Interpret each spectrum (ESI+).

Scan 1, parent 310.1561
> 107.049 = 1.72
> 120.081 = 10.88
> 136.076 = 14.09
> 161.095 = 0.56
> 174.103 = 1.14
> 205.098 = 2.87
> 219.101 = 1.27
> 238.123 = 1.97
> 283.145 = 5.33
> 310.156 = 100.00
Neutral losses: HCN to 283.145. Low-mass fragments fit 174.103 C10H12N3+, 107.049 C7H7O+. Ranked ion formulas (unconfirmed): C18H20N3O2+ (score 0.44, explains 100%). Elutes at 3.1 min.

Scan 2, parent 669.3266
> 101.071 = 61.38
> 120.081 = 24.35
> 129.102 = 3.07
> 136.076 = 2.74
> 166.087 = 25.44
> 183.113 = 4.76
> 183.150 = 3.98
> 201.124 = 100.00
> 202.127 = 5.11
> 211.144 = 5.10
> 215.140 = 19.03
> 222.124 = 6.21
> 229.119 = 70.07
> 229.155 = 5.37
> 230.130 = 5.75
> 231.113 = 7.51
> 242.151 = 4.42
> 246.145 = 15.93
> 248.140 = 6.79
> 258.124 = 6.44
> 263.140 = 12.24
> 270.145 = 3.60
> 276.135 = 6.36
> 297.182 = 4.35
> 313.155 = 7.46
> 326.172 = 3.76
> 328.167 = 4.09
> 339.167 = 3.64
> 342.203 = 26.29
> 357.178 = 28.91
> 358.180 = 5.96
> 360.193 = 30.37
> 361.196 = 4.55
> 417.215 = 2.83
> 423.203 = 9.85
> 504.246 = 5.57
Low-mass fragments fit 166.087 C9H12NO2+, 101.071 C4H9N2O+. Elutes at 3.9 min.

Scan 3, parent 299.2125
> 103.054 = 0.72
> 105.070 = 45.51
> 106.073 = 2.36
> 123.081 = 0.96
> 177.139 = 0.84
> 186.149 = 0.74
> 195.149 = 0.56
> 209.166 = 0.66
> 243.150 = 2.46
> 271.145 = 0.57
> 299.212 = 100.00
Ranked ion formulas (unconfirmed): C19H27N2O+ (score 0.72, explains 80%). Top candidate: [M+H]+ of C19H26N2O. If C19H27N2O+: assigned ions: 243.150 C15H19N2O+, 105.070 C8H9+. Elutes at 4.2 min.

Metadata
Organism or sample type: Chryseobacterium sp. YR221
MS platform: Q Exactive
Material: culture supernatant
Medium: R2A
Method: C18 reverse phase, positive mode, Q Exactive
Extract: methanol-water (1:1)
Strain: Chryseobacterium sp. YR221
Study: Populus trees 153 microbial isolates
MassIVE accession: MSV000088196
